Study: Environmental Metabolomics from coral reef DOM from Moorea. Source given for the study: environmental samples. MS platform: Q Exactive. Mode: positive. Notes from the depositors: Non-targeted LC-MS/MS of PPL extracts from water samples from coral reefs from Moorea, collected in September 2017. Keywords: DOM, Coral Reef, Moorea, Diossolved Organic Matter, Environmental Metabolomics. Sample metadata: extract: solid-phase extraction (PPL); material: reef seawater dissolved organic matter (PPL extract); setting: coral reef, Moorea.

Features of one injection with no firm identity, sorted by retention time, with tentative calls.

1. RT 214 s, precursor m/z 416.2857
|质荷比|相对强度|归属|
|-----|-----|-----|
|87.0443|4|C4H7O2+|
|89.0599|100|C4H9O2+|
|133.0861|86||
|177.1124|34||
|221.1388|5|C10H21O5+|
|283.1751|5|C12H27O7+|
|327.2014|5|C14H31O8+ loss of C4H11NO|
|371.2283|53|C16H35O9+ loss of C2H7N|
|416.2862|11|C18H42NO9+ precursor|
Assignment: Ion C18H42NO9+, likely [M+NH4]+ of C18H38O9; structure open. Class: Organooxygen compounds.
Chance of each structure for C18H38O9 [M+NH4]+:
  3,6,9,12,15,18,21,24-octaoxahexacosan-1-ol, CCOCCOCCOCCOCCOCCOCCOCCOCCO: 0.41
  other: 0.59

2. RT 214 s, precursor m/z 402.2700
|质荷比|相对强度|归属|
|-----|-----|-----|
|87.0442|18|C4H7O2+|
|89.0598|88|C4H9O2+|
|103.0391|100|C4H7O3+|
|133.0860|66||
|147.0653|13|C6H11O4+|
|177.1123|16||
|191.0916|12|C8H15O5+|
|327.2013|11|C14H31O8+ loss of C3H9NO|
|371.2280|10|C16H35O9+ loss of CH5N|
|385.2072|9||
Assignment: Tentatively COCCOCCOCCOCCOCCOCCOCCOCCO (C17H36O9, [M+NH4]+).
Chance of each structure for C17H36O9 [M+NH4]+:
  COCCOCCOCCOCCOCCOCCOCCOCCO: 0.57
  other: 0.43

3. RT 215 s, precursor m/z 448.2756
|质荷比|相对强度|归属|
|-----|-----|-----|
|87.0443|100|C4H7O2+|
|89.0599|22|C4H9O2+|
|95.0492|4|C6H7O+|
|113.0598|16|C6H9O2+|
|131.0704|16|C6H11O3+|
|133.0861|12||
|175.0968|6|C8H15O4+|
|219.1236|6|C10H19O5+|
|395.2285|5|C18H35O9+ loss of 2 H2O + NH3|
Assignment: Tentative composition C18H42NO11+.

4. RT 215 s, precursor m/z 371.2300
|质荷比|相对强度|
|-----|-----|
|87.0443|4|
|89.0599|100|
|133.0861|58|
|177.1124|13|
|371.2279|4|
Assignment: Small ions: 89.0599 C4H9O2+. Candidate ion formulas, none certain: C17H31N4O5+, score 0.10. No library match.

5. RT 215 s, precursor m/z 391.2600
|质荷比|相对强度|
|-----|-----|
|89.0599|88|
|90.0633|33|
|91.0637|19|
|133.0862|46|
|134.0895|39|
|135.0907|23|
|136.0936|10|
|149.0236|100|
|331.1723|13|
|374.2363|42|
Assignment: Small ions: 89.0599 C4H9O2+. Formula: undetermined. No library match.

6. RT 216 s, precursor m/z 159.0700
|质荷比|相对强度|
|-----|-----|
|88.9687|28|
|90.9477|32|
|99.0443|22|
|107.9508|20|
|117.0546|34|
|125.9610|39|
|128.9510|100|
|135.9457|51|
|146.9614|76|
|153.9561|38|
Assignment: Reads as inorganic or metal-containing ion. A better scan would help confirm this.

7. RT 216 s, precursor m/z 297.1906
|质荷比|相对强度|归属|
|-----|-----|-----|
|85.0650|13|C5H9O+|
|87.0441|22|C4H7O2+|
|89.0599|81|C4H9O2+|
|103.0390|21|C4H7O3+|
|103.0755|33|C5H11O2+|
|129.0911|36|C7H13O2+|
|133.0861|100||
|151.0969|10|C6H15O4+|
|232.9285|59||
|250.9389|27||
Assignment: Tentatively hexaethylene glycol monomethyl ether, COCCOCCOCCOCCOCCOCCO (C13H28O7, [M+H]+).
Chance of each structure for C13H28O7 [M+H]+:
  hexaethylene glycol monomethyl ether, COCCOCCOCCOCCOCCOCCO: 0.65
  other: 0.35

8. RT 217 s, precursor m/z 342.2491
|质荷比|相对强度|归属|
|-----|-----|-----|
|87.0442|20|C4H7O2+|
|89.0598|76|C4H9O2+|
|103.0393|16|C4H7O3+|
|103.0755|29|C5H11O2+|
|133.0861|100||
|175.0965|21|C8H15O4+|
|195.1230|76|C8H19O5+|
|283.0965|16||
|297.1909|35|C13H29O7+ loss of C2H7N|
|307.1750|34||
Assignment: Ion C15H36NO7+, likely [M+NH4]+ of C15H32O7; structure open. A better scan would help confirm this.

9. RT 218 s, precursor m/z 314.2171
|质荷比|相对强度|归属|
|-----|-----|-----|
|87.0442|17|C4H7O2+|
|89.0598|70|C4H9O2+|
|99.0441|6|C5H7O2+|
|103.0392|4|C4H7O3+|
|103.0755|100|C5H11O2+|
|133.0860|45||
|147.1017|28|C7H15O3+|
|177.1123|11||
|233.1022|4||
|297.1906|43|C13H29O7+ loss of NH3|
Assignment: [M+NH4]+ of C13H28O7, probably hexaethylene glycol monomethyl ether, COCCOCCOCCOCCOCCOCCO. Class: Organooxygen compounds.
Chance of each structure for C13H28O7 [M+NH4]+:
  hexaethylene glycol monomethyl ether, COCCOCCOCCOCCOCCOCCO: 0.80
  other: 0.20

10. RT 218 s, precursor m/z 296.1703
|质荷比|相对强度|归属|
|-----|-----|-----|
|87.0443|19|C4H7O2+|
|89.0599|29|C4H9O2+|
|103.0391|64|C4H7O3+|
|115.0755|100|C6H11O2+|
|131.0706|15|C6H11O3+|
|133.0862|15||
|173.0809|12||
|191.0913|11|C8H15O5+|
|261.1334|23|C12H21O6+ loss of H2O + NH3|
|279.1447|13|C12H23O7+ loss of NH3|
Assignment: Tentatively 1,4,7,10,13,16-hexaoxacyclooctadecan-2-one, O=C1COCCOCCOCCOCCOCCO1 or a related isomer (C12H22O7, [M+NH4]+).
Chance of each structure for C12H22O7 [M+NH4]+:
  1,4,7,10,13,16-hexaoxacyclooctadecan-2-one, O=C1COCCOCCOCCOCCOCCO1: 0.27
  other: 0.73

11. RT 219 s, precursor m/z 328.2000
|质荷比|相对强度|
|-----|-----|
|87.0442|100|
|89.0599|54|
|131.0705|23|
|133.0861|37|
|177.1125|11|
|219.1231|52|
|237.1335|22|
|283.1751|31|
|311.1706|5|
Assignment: Small ions: 89.0599 C4H9O2+, 87.0442 C4H7O2+. Formula: undetermined. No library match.

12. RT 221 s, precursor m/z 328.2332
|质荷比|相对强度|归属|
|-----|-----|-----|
|87.0442|16|C4H7O2+|
|89.0598|29|C4H9O2+|
|117.0547|100|C5H9O3+|
|131.0704|5|C6H11O3+|
|133.0860|16||
|161.0811|7|C7H13O4+|
|177.1123|5||
|219.1231|7||
|311.1701|13||
Assignment: Tentative composition C14H34NO7+.

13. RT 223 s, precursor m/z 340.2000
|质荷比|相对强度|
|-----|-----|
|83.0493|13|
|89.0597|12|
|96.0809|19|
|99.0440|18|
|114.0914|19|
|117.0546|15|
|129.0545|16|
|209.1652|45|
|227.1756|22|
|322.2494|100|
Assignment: Small ions: 129.0545 C6H9O3+, 117.0546 C5H9O3+, 114.0914 C6H12NO+, 99.0440 C5H7O2+, 96.0809 C6H10N+, 89.0597 C4H9O2+, 83.0493 C5H7O+. Formula: undetermined. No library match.

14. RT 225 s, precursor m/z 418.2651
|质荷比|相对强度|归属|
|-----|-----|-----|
|87.0442|100|C4H7O2+|
|89.0599|18|C4H9O2+|
|113.0598|10|C6H9O2+|
|131.0705|18|C6H11O3+|
|133.0860|14||
|175.0970|11|C8H15O4+|
|219.1227|4|C10H19O5+|
|351.2021|5|C16H31O8+ loss of CH9NO2|
Assignment: Tentatively COC(O)COCCOCCOCCOCCOCCOCCOCCO or a related isomer (C17H36O10, [M+NH4]+).
Chance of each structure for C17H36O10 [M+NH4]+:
  COC(O)COCCOCCOCCOCCOCCOCCOCCO: 0.17
  other: 0.83

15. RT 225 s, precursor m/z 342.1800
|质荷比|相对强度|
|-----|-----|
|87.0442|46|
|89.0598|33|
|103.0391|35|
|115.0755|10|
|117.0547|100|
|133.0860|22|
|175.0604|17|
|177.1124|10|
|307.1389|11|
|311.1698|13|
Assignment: Small ions: 117.0547 C5H9O3+, 115.0755 C6H11O2+, 103.0391 C4H7O3+, 89.0598 C4H9O2+, 87.0442 C4H7O2+. Formula: undetermined. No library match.

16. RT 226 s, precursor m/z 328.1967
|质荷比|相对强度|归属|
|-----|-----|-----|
|89.0598|27|C4H9O2+|
|117.0547|100|C5H9O3+|
|133.0860|15||
|161.0810|7|C7H13O4+|
|177.1123|5||
|311.1699|13|C13H27O8+ loss of NH3|
Assignment: [M+NH4]+ of C13H26O8, probably COC(=O)COCCOCCOCCOCCOCCO. Class: Carboxylic acids and derivatives.
Chance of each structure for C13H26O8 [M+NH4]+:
  COC(=O)COCCOCCOCCOCCOCCO: 0.73
  other: 0.27

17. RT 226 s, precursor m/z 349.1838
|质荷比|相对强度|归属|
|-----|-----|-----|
|317.1575|27|C13H26NaO7+ loss of CH4O|
|331.1730|87|C14H28NaO7+ loss of H2O|
|349.1839|100|C14H30NaO8+ precursor|
Assignment: Ion C14H30NaO8+, likely [M+Na]+ of C14H30O8; structure open. Class: Organooxygen compounds. Another ion of the same compound would help confirm this.

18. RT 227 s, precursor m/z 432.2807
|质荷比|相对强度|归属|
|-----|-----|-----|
|87.0442|6|C4H7O2+|
|89.0598|100|C4H9O2+|
|133.0860|72||
|177.1123|20||
|415.2540|15|C18H39O10+ loss of NH3|
Assignment: [M+NH4]+ of C18H38O10, probably Nonaethylene glycol, OCCOCCOCCOCCOCCOCCOCCOCCOCCO. Class: Organooxygen compounds.
Chance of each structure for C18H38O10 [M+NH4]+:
  Nonaethylene glycol, OCCOCCOCCOCCOCCOCCOCCOCCOCCO: 0.88
  other: 0.12

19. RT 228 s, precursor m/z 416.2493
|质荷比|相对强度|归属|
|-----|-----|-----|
|89.0599|38|C4H9O2+|
|99.0442|100|C5H7O2+|
|117.0547|81|C5H9O3+|
|133.0861|27||
|177.1124|7||
|327.2017|11|C14H31O8+ loss of C3H7NO2|
|399.2230|6|C17H35O10+ loss of NH3|
Assignment: Ion C17H38NO10+, likely [M+NH4]+ of C17H34O10; structure open.
Chance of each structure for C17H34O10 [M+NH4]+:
  O=C(O)CCOCCOCCOCCOCCOCCOCCOCCO: 0.26
  O=C(CCOCCOCCOCCOCCOCCOCCO)OCCO (in silico): 0.05
  O=C(CCOCCOCCOCCOCCO)OCCOCCOCCO (in silico): 0.03
  other: 0.66

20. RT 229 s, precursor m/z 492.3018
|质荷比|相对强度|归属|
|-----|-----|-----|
|87.0443|100|C4H7O2+|
|89.0599|27|C4H9O2+|
|113.0598|17|C6H9O2+|
|131.0704|12|C6H11O3+|
|133.0860|18||
|157.0865|4|C8H13O3+|
|175.0963|7|C8H15O4+|
Assignment: Tentatively OCCOCCOCCOCCOCCOOCCOCCOCCOCCOCCO or a related isomer (C20H42O12, [M+NH4]+). Class: Organooxygen compounds.
Chance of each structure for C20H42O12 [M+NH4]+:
  OCCOCCOCCOCCOCCOOCCOCCOCCOCCOCCO: 0.20
  other: 0.80

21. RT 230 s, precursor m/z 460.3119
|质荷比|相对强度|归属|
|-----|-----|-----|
|87.0442|6|C4H7O2+|
|89.0599|100|C4H9O2+|
|133.0861|92||
|177.1124|33||
|221.1386|6|C10H21O5+|
|283.1751|4|C12H27O7+|
|327.2009|4|C14H31O8+|
|371.2278|4|C16H35O9+ loss of C4H11NO|
|415.2542|42|C18H39O10+ loss of C2H7N|
|460.3122|13|C20H46NO10+ precursor|
Assignment: Tentatively PEG-10EO, CCOCCOCCOCCOCCOCCOCCOCCOCCOCCO (C20H42O10, [M+NH4]+). Class: Organooxygen compounds.
Chance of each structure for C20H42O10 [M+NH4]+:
  PEG-10EO, CCOCCOCCOCCOCCOCCOCCOCCOCCOCCO: 0.55
  other: 0.45

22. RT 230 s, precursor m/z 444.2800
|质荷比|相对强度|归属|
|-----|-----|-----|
|89.0599|11|C4H9O2+|
|99.0442|100|C5H7O2+|
|117.0547|16|C5H9O3+|
|133.0861|9||
|139.0391|5|C7H7O3+|
|161.0811|9|C7H13O4+|
|399.2229|6|C17H35O10+ loss of C2H7N|
|444.2809|7|C19H42NO10+ precursor|
Assignment: Tentative composition C19H42NO10+.
Chance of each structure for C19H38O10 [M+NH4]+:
  CCOC(=O)CCOCCOCCOCCOCCOCCOCCOCCO: 0.39
  other: 0.61

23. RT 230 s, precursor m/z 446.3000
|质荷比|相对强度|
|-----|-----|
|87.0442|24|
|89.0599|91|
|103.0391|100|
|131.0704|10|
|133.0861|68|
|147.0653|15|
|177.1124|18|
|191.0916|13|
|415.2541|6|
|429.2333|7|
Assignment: Small ions: 147.0653 C6H11O4+, 131.0704 C6H11O3+, 103.0391 C4H7O3+, 89.0599 C4H9O2+, 87.0442 C4H7O2+. Formula: undetermined. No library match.

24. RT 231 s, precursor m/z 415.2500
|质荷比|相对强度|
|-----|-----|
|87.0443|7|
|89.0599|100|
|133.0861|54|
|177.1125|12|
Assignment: Small ions: 89.0599 C4H9O2+, 87.0443 C4H7O2+. Formula: undetermined. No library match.

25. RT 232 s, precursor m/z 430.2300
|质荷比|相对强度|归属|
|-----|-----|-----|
|87.0442|5|C4H7O2+|
|89.0599|16|C4H9O2+|
|99.0442|100|C5H7O2+|
|103.0391|11|C4H7O3+|
|113.0234|67|C5H5O3+|
|117.0547|12|C5H9O3+|
|133.0861|9||
|157.0498|8|C7H9O4+|
|161.0811|6|C7H13O4+|
|175.0604|16|C7H11O5+|
Assignment: Ion C17H36NO11+, likely [M+NH4]+ of C17H32O11; structure open.

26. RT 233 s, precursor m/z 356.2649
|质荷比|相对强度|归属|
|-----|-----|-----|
|87.0442|31|C4H7O2+|
|89.0599|100|C4H9O2+|
|99.0805|35|C6H11O+|
|127.0755|25|C7H11O2+|
|133.0862|48||
|151.0964|10|C6H15O4+|
|177.1124|23||
|195.1230|23|C8H19O5+|
|293.1956|11|C14H29O6+ loss of C2H9NO|
|311.2064|96|C14H31O7+ loss of C2H7N|
Assignment: Ion C16H38NO7+, likely [M+NH4]+ of C16H34O7; structure open. A better scan would help confirm this.

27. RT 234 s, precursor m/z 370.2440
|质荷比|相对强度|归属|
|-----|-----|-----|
|89.0599|16|C4H9O2+|
|127.0755|100|C7H11O2+|
|133.0861|16||
|151.0966|16|C6H15O4+|
|157.0861|7|C8H13O3+|
|219.1233|5||
|263.1492|22||
|307.1750|36|C14H27O7+ loss of C2H9NO|
|325.1853|6|C14H29O8+ loss of C2H7N|
Assignment: Ion C16H36NO8+, likely [M+NH4]+ of C16H32O8; structure open.

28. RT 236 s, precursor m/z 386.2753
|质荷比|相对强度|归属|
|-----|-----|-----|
|87.0443|14|C4H7O2+|
|89.0599|83|C4H9O2+|
|103.0391|15|C4H7O3+|
|103.0754|14|C5H11O2+|
|127.0755|33|C7H11O2+|
|133.0860|79||
|175.0967|46|C8H15O4+|
|177.1124|14||
|239.1492|100|C10H23O6+|
|351.2027|27||
Assignment: Tentative composition C17H40NO8+. The call may need more than this one scan.

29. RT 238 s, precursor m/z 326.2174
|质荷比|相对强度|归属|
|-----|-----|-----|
|87.0442|100|C4H7O2+|
|89.0599|24|C4H9O2+|
|99.0442|26|C5H7O2+|
|115.0755|57|C6H11O2+|
|131.0704|8|C6H11O3+|
|133.0861|11||
|151.0966|13|C6H15O4+|
|175.0967|28|C8H15O4+|
|294.1908|11|C13H28NO6+ loss of CH4O|
|326.2174|57|C14H32NO7+ precursor|
Assignment: Ion C14H32NO7+, likely [M+NH4]+ of C14H28O7; structure open.
Chance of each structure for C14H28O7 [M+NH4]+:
  CCOCCOCCOCCOCCOCCOC(C)=O: 0.13
  CCOC(COCCOCCOCCOC(C)=O)OCC (in silico): 0.04
  21-Crown-7, C1COCCOCCOCCOCCOCCOCCO1: 0.03
  other: 0.80

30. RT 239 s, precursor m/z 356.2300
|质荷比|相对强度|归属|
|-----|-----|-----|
|87.0442|100|C4H7O2+|
|89.0599|57|C4H9O2+|
|99.0443|46|C5H7O2+|
|101.0600|24|C5H9O2+|
|117.0548|13|C5H9O3+|
|127.0755|88|C7H11O2+|
|133.0860|43||
|157.0862|15|C8H13O3+|
|175.0968|35|C8H15O4+|
|307.1755|20|C14H27O7+ loss of CH7NO|
Assignment: Ion C15H34NO8+, likely [M+NH4]+ of C15H30O8; structure open.

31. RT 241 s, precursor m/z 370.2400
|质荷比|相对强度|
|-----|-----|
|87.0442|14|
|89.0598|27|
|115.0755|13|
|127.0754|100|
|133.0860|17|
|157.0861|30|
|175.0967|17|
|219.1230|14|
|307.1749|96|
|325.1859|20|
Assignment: Small ions: 157.0861 C8H13O3+, 127.0754 C7H11O2+, 115.0755 C6H11O2+, 89.0598 C4H9O2+, 87.0442 C4H7O2+. Formula: undetermined. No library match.

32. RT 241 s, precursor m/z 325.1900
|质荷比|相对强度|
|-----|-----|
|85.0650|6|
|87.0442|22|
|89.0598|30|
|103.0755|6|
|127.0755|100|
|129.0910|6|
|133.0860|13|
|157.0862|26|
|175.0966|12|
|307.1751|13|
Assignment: Small ions: 129.0910 C7H13O2+, 127.0755 C7H11O2+, 103.0755 C5H11O2+, 89.0598 C4H9O2+, 87.0442 C4H7O2+, 85.0650 C5H9O+. Formula: undetermined. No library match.

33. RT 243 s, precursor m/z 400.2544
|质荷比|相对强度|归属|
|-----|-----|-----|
|89.0598|33|C4H9O2+|
|99.0442|5|C5H7O2+|
|117.0547|100|C5H9O3+|
|127.0755|5|C7H11O2+|
|133.0860|32||
|161.0811|14|C7H13O4+|
|177.1123|9||
|355.1969|27|C15H31O9+ loss of C2H7N|
|400.2546|21|C17H38NO9+ precursor|
Assignment: Ion C17H38NO9+, likely [M+NH4]+ of C17H34O9; structure open. Class: Carboxylic acids and derivatives.
Chance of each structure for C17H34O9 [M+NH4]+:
  CCOCCOCCOCCOCCOCCOCCOCC(=O)OC: 0.50
  CCOC(=O)CCOCCOCCOCCOCCOCCOCCO: 0.14
  other: 0.36

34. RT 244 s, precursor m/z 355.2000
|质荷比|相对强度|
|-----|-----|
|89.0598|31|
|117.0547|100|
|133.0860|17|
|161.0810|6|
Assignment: Small ions: 161.0810 C7H13O4+, 117.0547 C5H9O3+, 89.0598 C4H9O2+. Formula: undetermined. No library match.
